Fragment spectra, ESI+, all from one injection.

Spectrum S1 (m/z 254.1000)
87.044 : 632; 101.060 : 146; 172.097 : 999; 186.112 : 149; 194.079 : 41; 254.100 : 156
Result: Tentatively 2-[acetyl(2-acetyloxyethyl)amino]ethyl acetate, CC(=O)OCCN(CCOC(C)=O)C(C)=O (C10H17NO5, [M+Na]+). Likely class: Carboxylic acids and derivatives. RT 3.7 min.
Peaks: 87.044 C4H7O2+; 101.060 C5H9O2+; 172.097 C8H14NO3+ loss of C2H3NaO2; 186.112 C9H16NO3+ loss of CHNaO2; 194.079 C8H13NNaO3+ loss of C2H4O2; 254.100 precursor
Chance of each structure for C10H17NO5 [M+Na]+: 0.65 2-[acetyl(2-acetyloxyethyl)amino]ethyl acetate, CC(=O)OCCN(CCOC(C)=O)C(C)=O; 0.35 none of these

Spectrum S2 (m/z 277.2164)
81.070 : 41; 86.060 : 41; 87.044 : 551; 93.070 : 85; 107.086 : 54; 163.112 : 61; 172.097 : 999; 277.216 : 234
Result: Ion formula C18H29O2+; adduct and structure open. A better scan would help confirm this. Some main peaks are unassigned, so the spectrum may be mixed. RT 3.8 min.

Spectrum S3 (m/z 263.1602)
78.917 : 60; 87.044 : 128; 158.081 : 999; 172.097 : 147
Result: Best ion formula, uncertain: C11H23N2O5+. RT 3.8 min.
Peaks: 87.044 C4H7O2+; 158.081 C7H12NO3+; 172.097 C8H14NO3+ loss of C3H9NO2
Chance of each structure: 0.06 NCCOCCOCCNC(=O)CCCC(=O)O as [M+H]+; 0.06 2-(butanoylamino)-5-ethoxy-5-oxopentanoic acid, CCCC(=O)NC(CCC(=O)OCC)C(=O)O as [M+NH4]+; 0.88 none of these

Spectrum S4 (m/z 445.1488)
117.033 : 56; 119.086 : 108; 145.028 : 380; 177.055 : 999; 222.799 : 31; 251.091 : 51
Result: Tentatively Diferuloyl glycerol, COc1cc(C=CC(=O)OCC(O)COC(=O)C=Cc2ccc(O)c(OC)c2)ccc1O (C23H24O9, [M+H]+). Likely class: Cinnamic acids and derivatives. RT 3.8 min.
Peaks: 117.033 C8H5O+; 119.086 C9H11+; 145.028 C9H5O2+; 177.055 C10H9O3+; 251.091 C13H15O5+
Chance of each structure for C23H24O9 [M+H]+: 0.60 Diferuloyl glycerol, COc1cc(C=CC(=O)OCC(O)COC(=O)C=Cc2ccc(O)c(OC)c2)ccc1O; 0.26 1,2-diferuloyl-glycerol, COc1cc(C=CC(=O)OCC(CO)OC(=O)C=Cc2ccc(O)c(OC)c2)ccc1O; 0.14 none of these

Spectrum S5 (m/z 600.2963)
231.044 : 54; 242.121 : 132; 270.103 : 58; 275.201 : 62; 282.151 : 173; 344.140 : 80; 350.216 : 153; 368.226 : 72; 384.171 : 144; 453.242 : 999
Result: Best ion formula, uncertain: C28H46N3O9S+. A better scan would help confirm this. RT 3.9 min.
Peaks: 242.121 C12H20NO2S+; 270.103 C18H12N3+; 275.201 C18H27O2+; 282.151 C15H24NO2S+; 453.242 C23H37N2O5S+

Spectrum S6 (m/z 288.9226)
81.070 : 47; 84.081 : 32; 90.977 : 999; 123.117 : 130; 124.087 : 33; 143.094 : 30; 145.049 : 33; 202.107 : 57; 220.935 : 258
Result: Likely inorganic or metal-containing ion. A better scan would help confirm this. RT 3.9 min.

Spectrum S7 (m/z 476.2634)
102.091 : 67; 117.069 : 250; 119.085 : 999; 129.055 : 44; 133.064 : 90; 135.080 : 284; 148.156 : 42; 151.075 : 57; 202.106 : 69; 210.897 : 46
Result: By mass alone: 119.085 C9H11+, 117.069 C9H9+, 102.091 C5H12NO+. Formula: undetermined. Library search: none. RT 3.9 min.

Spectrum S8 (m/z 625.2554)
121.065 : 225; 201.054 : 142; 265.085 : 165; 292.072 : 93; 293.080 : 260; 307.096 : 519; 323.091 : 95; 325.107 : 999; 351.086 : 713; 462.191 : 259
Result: Tentatively Grossamide or its isomer, COc1cc(C2Oc3c(OC)cc(C=CC(=O)NCCc4ccc(O)cc4)cc3C2C(=O)NCCc2ccc(O)cc2)ccc1O (C36H36N2O8, [M+H]+). RT 4.0 min.
Peaks: 121.065 C8H9O+; 201.054 C12H9O3+; 265.085 C17H13O3+; 293.080 C18H13O4+; 307.096 C19H15O4+; 323.091 C19H15O5+; 325.107 C19H17O5+; 351.086 C20H15O6+; 462.191 C27H28NO6+
Chance of each structure for C36H36N2O8 [M+H]+: 0.50 Grossamide or its isomer, COc1cc(C2Oc3c(OC)cc(C=CC(=O)NCCc4ccc(O)cc4)cc3C2C(=O)NCCc2ccc(O)cc2)ccc1O; 0.03 COc1cc(C=C(Oc2ccc(C=CC(=O)NCCc3ccc(O)cc3)cc2OC)C(=O)NCCc2ccc(O)cc2)ccc1O; 0.47 none of these

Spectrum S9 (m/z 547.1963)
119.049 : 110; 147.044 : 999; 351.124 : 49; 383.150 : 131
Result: Best ion formula, uncertain: C31H31O9+. RT 4.0 min.
Peaks: 119.049 C8H7O+; 147.044 C9H7O2+; 351.124 C21H19O5+; 383.150 C22H23O6+

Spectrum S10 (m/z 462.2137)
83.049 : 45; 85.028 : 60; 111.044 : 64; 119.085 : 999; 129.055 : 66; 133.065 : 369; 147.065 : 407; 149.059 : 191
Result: Best ion formula, uncertain: C24H32NO8+. A better scan would help confirm this. RT 4.0 min.
Peaks: 83.049 C5H7O+; 85.028 C4H5O2+; 111.044 C6H7O2+; 119.085 C9H11+; 129.055 C6H9O3+; 133.065 C9H9O+; 147.065 C6H11O4+; 149.059 C9H9O2+

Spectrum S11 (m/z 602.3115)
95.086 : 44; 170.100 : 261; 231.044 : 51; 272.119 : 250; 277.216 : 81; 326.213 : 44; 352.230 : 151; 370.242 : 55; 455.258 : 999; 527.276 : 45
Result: Best ion formula, uncertain: C28H48N3O9S+. Likely class: Carboxylic acids and derivatives. A better scan would help confirm this. RT 4.0 min.
Peaks: 95.086 C7H11+; 170.100 C9H16NS+; 272.119 C18H14N3+; 277.216 C18H29O2+; 326.213 C18H32NO2S+; 352.230 C20H34NO2S+; 455.258 C23H39N2O5S+; 527.276 C26H43N2O7S+ loss of C2H5NO2

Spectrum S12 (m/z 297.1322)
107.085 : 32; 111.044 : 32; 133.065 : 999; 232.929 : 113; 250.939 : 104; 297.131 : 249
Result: Likely formula C15H20O6 ([M+H]+, ion C15H21O6+). RT 4.0 min.
Peaks: 133.065 C9H9O+; 297.131 precursor

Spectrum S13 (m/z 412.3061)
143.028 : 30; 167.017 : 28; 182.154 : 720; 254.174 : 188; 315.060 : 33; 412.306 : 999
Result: Best ion formula, uncertain: C23H42NO5+. RT 4.0 min.
Peaks: 182.154 C11H20NO+; 254.174 C14H24NO3+; 412.306 precursor
Chance of each structure for C23H41NO5 [M+H]+: 0.27 CCCCCCC1CC(=O)N(CCOCCOCC(=O)C(CC)CCCC)C1=O; 0.73 none of these

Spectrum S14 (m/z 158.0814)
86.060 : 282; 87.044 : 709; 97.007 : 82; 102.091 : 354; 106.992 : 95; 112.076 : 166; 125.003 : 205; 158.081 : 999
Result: Best ion formula, uncertain: C7H12NO3+. RT 4.1 min.
Peaks: 86.060 C4H8NO+ loss of C3H4O2; 87.044 C4H7O2+ loss of C3H5NO; 102.091 C5H12NO+ loss of C2O2; 112.076 C6H10NO+ loss of CH2O2; 158.081 precursor

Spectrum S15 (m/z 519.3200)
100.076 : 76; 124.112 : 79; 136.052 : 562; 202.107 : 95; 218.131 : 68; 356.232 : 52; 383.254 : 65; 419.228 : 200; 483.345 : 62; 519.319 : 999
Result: Mass differences fit HCl to 483.345. By mass alone: 124.112 C8H14N+, 100.076 C5H10NO+. Formula: undetermined. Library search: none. RT 4.1 min.

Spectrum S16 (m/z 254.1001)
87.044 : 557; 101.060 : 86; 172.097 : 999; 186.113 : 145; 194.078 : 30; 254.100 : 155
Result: Tentatively 2-[acetyl(2-acetyloxyethyl)amino]ethyl acetate, CC(=O)OCCN(CCOC(C)=O)C(C)=O (C10H17NO5, [M+Na]+). Likely class: Carboxylic acids and derivatives. RT 4.1 min.
Peaks: 87.044 C4H7O2+; 101.060 C5H9O2+; 172.097 C8H14NO3+ loss of C2H3NaO2; 186.113 C9H16NO3+ loss of CHNaO2; 254.100 precursor
Chance of each structure for C10H17NO5 [M+Na]+: 0.65 2-[acetyl(2-acetyloxyethyl)amino]ethyl acetate, CC(=O)OCCN(CCOC(C)=O)C(C)=O; 0.35 none of these

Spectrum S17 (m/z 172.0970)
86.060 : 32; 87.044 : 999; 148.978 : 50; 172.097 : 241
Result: Ion formula C8H14NO3+; adduct and structure open. A better scan would help confirm this. RT 4.1 min.
Peaks: 87.044 C4H7O2+ loss of C4H7NO; 172.097 precursor

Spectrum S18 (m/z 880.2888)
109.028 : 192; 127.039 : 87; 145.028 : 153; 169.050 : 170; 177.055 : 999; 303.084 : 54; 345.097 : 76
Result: [M+NH4]+ of C40H46O21; a weak lead is COc1cc(C=CC(=O)OCC2OC(COC(C)=O)(OC3OC(COC(C)=O)C(O)C(OC(C)=O)C3OC(C)=O)C(OC(=O)C=Cc3ccc(O)c(OC)c3)C2O)ccc1O or something close to it. Likely class: Carboxylic acids and derivatives. RT 4.1 min.
Peaks: 109.028 C6H5O2+; 127.039 C6H7O3+; 145.028 C9H5O2+; 169.050 C8H9O4+; 177.055 C10H9O3+; 345.097 C18H17O7+
Chance of each structure for C40H46O21 [M+NH4]+: 0.30 COc1cc(C=CC(=O)OCC2OC(COC(C)=O)(OC3OC(COC(C)=O)C(OC(C)=O)C(O)C3OC(C)=O)C(OC(=O)C=Cc3ccc(O)c(OC)c3)C2O)ccc1O; 0.19 COc1cc(C=CC(=O)OCC2OC(COC(C)=O)(OC3OC(COC(C)=O)C(O)C(OC(C)=O)C3OC(C)=O)C(OC(=O)C=Cc3ccc(O)c(OC)c3)C2O)ccc1O; 0.09 COc1cc(C=CC(=O)OCC2OC(COC(C)=O)(OC3OC(COC(C)=O)C(OC(C)=O)C(OC(C)=O)C3O)C(OC(=O)C=Cc3ccc(O)c(OC)c3)C2O)ccc1O; 0.42 none of these

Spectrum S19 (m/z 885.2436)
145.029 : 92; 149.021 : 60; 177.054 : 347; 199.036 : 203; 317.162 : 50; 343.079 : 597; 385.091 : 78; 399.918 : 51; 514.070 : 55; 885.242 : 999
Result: [M+Na]+ of C40H46O21; a weak lead is COc1cc(C=CC(=O)OCC2OC(COC(C)=O)(OC3OC(COC(C)=O)C(O)C(OC(C)=O)C3OC(C)=O)C(OC(=O)C=Cc3ccc(O)c(OC)c3)C2O)ccc1O or something close to it. RT 4.1 min.
Peaks: 145.029 C9H5O2+; 149.021 C6H6NaO3+; 177.054 C10H9O3+; 199.036 C10H8NaO3+; 343.079 C16H16NaO7+; 885.242 precursor
Chance of each structure for C40H46O21 [M+Na]+: 0.30 COc1cc(C=CC(=O)OCC2OC(COC(C)=O)(OC3OC(COC(C)=O)C(OC(C)=O)C(O)C3OC(C)=O)C(OC(=O)C=Cc3ccc(O)c(OC)c3)C2O)ccc1O; 0.19 COc1cc(C=CC(=O)OCC2OC(COC(C)=O)(OC3OC(COC(C)=O)C(O)C(OC(C)=O)C3OC(C)=O)C(OC(=O)C=Cc3ccc(O)c(OC)c3)C2O)ccc1O; 0.12 COc1cc(C=CC(=O)OCC2OC(COC(C)=O)(OC3OC(COC(C)=O)C(OC(C)=O)C(OC(C)=O)C3O)C(OC(=O)C=Cc3ccc(O)c(OC)c3)C2O)ccc1O; 0.06 COc1cc(C=CC(=O)OCC2OC(CO)(OC3OC(COC(C)=O)C(OC(C)=O)C(OC(C)=O)C3OC(C)=O)C(OC(=O)C=Cc3ccc(O)c(OC)c3)C2O)ccc1O; 0.33 none of these

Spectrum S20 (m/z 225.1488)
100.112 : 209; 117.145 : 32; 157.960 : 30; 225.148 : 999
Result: Best ion formula, uncertain: C13H21O3+. A better scan would help confirm this. RT 4.2 min.

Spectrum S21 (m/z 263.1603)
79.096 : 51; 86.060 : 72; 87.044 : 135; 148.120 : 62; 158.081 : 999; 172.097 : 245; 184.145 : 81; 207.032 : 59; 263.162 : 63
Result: Best ion formula, uncertain: C11H23N2O5+. RT 4.2 min.
Peaks: 86.060 C4H8NO+; 87.044 C4H7O2+; 158.081 C7H12NO3+; 172.097 C8H14NO3+ loss of C3H9NO2; 263.162 precursor
Chance of each structure: 0.06 NCCOCCOCCNC(=O)CCCC(=O)O as [M+H]+; 0.06 2-(butanoylamino)-5-ethoxy-5-oxopentanoic acid, CCCC(=O)NC(CCC(=O)OCC)C(=O)O as [M+NH4]+; 0.88 none of these

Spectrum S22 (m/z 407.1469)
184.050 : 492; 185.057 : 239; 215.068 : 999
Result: Best ion formula, uncertain: C22H24NaO6+. Another ion of the same compound would help confirm this. RT 4.3 min.
Peaks: 184.050 C10H9NaO2+•; 185.057 C10H10NaO2+; 215.068 C11H12NaO3+

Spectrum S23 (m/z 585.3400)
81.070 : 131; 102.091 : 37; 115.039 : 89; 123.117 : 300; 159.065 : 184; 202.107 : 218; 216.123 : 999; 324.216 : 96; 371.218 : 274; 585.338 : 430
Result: Best ion formula, uncertain: C29H49N2O10+. RT 4.3 min.
Peaks: 81.070 C6H9+; 115.039 C5H7O3+; 123.117 C9H15+; 159.065 C7H11O4+; 202.107 C9H16NO4+; 216.123 C10H18NO4+; 324.216 C18H30NO4+; 371.218 C18H31N2O6+; 585.338 precursor

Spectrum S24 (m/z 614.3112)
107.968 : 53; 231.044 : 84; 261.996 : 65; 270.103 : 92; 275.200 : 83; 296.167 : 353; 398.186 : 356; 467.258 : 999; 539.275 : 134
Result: Likely formula C29H47N3O9S ([M+H]+, ion C29H48N3O9S+). Likely class: Carboxylic acids and derivatives. Another ion of the same compound would help confirm this. RT 4.3 min.
Peaks: 270.103 C18H12N3+; 275.200 C18H27O2+; 296.167 C16H26NO2S+; 467.258 C24H39N2O5S+

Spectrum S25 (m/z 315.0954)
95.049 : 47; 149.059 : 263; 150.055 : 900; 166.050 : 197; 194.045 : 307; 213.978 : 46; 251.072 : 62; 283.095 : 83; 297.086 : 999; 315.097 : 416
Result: Mass differences fit H2O to 297.086. Tentative formulas, best first: C14H16N2NaO5+ 0.54. If right, neutral C14H16N2O5, [M+Na]+. Under C14H16N2NaO5+: fragments: 297.086 C14H14N2NaO4+, 194.045 C9H8NO4+, 166.050 C8H8NO3+, 150.055 C8H8NO2+, 149.059 C9H9O2+, 95.049 C6H7O+. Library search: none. RT 4.3 min.

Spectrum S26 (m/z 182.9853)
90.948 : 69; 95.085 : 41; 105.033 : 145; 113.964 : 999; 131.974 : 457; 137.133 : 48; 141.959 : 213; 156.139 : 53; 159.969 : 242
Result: Likely inorganic or metal-containing ion. RT 4.3 min.

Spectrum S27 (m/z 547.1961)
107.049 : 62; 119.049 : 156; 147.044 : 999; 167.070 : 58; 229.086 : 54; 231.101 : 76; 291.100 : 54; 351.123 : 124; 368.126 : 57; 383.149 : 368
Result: Likely formula C31H30O9 ([M+H]+, ion C31H31O9+). RT 4.4 min.
Peaks: 107.049 C7H7O+; 119.049 C8H7O+; 147.044 C9H7O2+; 167.070 C9H11O3+; 229.086 C14H13O3+; 231.101 C14H15O3+; 291.100 C19H15O3+; 351.123 C21H19O5+; 383.149 C22H23O6+

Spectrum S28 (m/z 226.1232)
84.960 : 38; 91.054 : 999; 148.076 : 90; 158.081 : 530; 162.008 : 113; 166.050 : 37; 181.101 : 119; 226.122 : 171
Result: Best ion formula, uncertain: C15H16NO+. RT 4.4 min.
Peaks: 91.054 C7H7+; 148.076 C9H10NO+ loss of C6H6; 181.101 C14H13+ loss of CH3NO; 226.122 precursor

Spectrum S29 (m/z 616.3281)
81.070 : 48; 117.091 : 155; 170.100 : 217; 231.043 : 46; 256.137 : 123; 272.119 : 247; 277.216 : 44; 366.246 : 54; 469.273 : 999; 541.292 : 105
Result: Best ion formula, uncertain: C29H50N3O9S+. A better scan would help confirm this. RT 4.5 min.
Peaks: 81.070 C6H9+; 117.091 C6H13O2+; 170.100 C9H16NS+; 256.137 C13H22NO2S+; 272.119 C18H14N3+; 277.216 C18H29O2+; 366.246 C21H36NO2S+; 469.273 C24H41N2O5S+; 541.292 C27H45N2O7S+ loss of C2H5NO2

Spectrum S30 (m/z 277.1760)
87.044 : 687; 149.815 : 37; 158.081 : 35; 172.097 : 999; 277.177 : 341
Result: Best ion formula, uncertain: C12H25N2O5+. RT 4.5 min.
Peaks: 87.044 C4H7O2+; 172.097 C8H14NO3+; 277.177 precursor

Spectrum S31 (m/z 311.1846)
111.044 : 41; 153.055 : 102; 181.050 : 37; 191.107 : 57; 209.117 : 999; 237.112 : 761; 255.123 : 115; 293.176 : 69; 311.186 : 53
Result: Likely formula C17H26O5 ([M+H]+, ion C17H27O5+). RT 4.5 min.
Peaks: 111.044 C6H7O2+; 153.055 C8H9O3+; 191.107 C12H15O2+; 209.117 C12H17O3+; 237.112 C13H17O4+ loss of C4H10O; 255.123 C13H19O5+ loss of C4H8; 293.176 C17H25O4+ loss of H2O; 311.186 precursor

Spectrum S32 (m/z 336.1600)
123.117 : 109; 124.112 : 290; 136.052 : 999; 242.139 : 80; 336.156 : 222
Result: By mass alone: 124.112 C8H14N+, 123.117 C9H15+. Formula: undetermined. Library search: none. RT 4.7 min.

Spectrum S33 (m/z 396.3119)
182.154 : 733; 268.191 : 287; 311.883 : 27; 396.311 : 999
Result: Best ion formula, uncertain: C23H42NO4+. RT 4.7 min.
Peaks: 182.154 C11H20NO+; 268.191 C15H26NO3+; 396.311 precursor

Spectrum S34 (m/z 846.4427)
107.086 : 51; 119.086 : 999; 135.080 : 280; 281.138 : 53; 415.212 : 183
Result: By mass alone: 119.086 C9H11+, 107.086 C8H11+. Formula: undetermined. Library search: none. RT 4.8 min.

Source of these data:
Organism: Zea mays, Bacillus subtilis
Acquired on: Q-Exactive
Preparation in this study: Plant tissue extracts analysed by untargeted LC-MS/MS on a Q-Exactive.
Time: time point T4
Material: root
Data set: Corn Time Laps II
